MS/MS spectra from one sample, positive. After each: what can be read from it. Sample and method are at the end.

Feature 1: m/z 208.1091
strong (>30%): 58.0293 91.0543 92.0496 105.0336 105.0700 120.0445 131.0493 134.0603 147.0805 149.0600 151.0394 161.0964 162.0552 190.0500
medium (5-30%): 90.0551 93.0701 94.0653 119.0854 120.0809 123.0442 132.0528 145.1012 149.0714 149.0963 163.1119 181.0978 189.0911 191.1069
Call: Ion formula probably C10H14N3O2+. This spectrum alone may not be enough to confirm it. (p = 0.70). Eluted at 4 s.
Peak formulas, by exact mass: 181.0978 C9H13N2O2+ (HCN lost); 162.0552 C9H8NO2+ (CH6N2 lost); 149.0714 C8H9N2O+ (C2H5NO lost); 149.0600 C9H9O2+ (CH5N3 lost); 134.0603 C8H8NO+ (C2H6N2O lost); 131.0493 C9H7O+ (CH7N3O lost); 123.0442 C7H7O2+ (C3H7N3 lost); 120.0809 C8H10N+ (C2H4N2O2 lost); 120.0445 C7H6NO+ (C3H8N2O lost); 119.0854 C9H11+ (CH3N3O2 lost); 105.0700 C8H9+ (C2H5N3O2 lost); 105.0336 C7H5O+ (C3H9N3O lost); 94.0653 C6H8N+ (C4H6N2O2 lost); 93.0701 C7H9+ (C3H5N3O2 lost); 92.0496 C6H6N+ (C4H8N2O2 lost); 91.0543 C7H7+ (C3H7N3O2 lost); 90.0551 C3H8NO2+ (C7H6N2 lost); 58.0293 C2H4NO+ (C8H10N2O lost)

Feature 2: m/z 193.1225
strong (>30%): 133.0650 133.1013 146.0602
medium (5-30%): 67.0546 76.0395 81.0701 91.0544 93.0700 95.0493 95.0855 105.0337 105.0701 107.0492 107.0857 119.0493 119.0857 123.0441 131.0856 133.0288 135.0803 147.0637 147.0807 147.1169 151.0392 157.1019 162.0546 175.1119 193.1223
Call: The ion is C12H17O2+. (p = 1.00). Eluted at 10 s.
Peak formulas, by exact mass: 193.1223 C12H17O2+ (precursor); 175.1119 C12H15O+ (H2O lost); 157.1019 C12H13+ (2 H2O lost); 147.1169 C11H15+ (CH2O2 lost); 147.0807 C10H11O+ (C2H6O lost); 135.0803 C9H11O+ (C3H6O lost); 133.1013 C10H13+ (C2H4O2 lost); 133.0650 C9H9O+ (C3H8O lost); 131.0856 C10H11+ (C2H6O2 lost); 123.0441 C7H7O2+ (C5H10 lost); 119.0857 C9H11+ (C3H6O2 lost); 119.0493 C8H7O+ (C4H10O lost); 107.0857 C8H11+ (C4H6O2 lost); 107.0492 C7H7O+ (C5H10O lost); 105.0701 C8H9+ (C4H8O2 lost); 105.0337 C7H5O+ (C5H12O lost); 95.0855 C7H11+ (C5H6O2 lost); 95.0493 C6H7O+ (C6H10O lost); 93.0700 C7H9+ (C5H8O2 lost); 91.0544 C7H7+ (C5H10O2 lost); 81.0701 C6H9+ (C6H8O2 lost); 67.0546 C5H7+ (C7H10O2 lost)
Structure candidates, most likely first: 0.27 Jasmonic acid, CCC=CCC1C(=O)CCC1CC(=O)O as [M+H-H2O]+; 0.08 CC1(C)C2CC=C(C=CC(=O)O)C1C2 as [M+H]+; 0.65 other

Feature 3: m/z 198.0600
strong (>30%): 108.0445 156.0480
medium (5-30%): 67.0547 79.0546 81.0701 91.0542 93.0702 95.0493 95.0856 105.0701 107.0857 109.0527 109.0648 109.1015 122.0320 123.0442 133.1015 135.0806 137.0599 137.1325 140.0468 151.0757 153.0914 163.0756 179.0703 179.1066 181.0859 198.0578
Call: Low-mass fragments fit 135.0806 C9H11O+, 123.0442 C7H7O2+, 108.0445 C6H6NO+, 107.0857 C8H11+, 105.0701 C8H9+, 95.0856 C7H11+, 95.0493 C6H7O+, 93.0702 C7H9+, 91.0542 C7H7+, 81.0701 C6H9+, 79.0546 C6H7+, 67.0547 C5H7+. Eluted at 13 s.

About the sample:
Organism: Homo sapiens
Mass spectrometer: Q Exactive
Clinical group: healthy
Method: C18 positive ESI, Q Exactive
Material: urine
Extract: methanol
Dataset: Amerindians UrbanizationGradient
Accession: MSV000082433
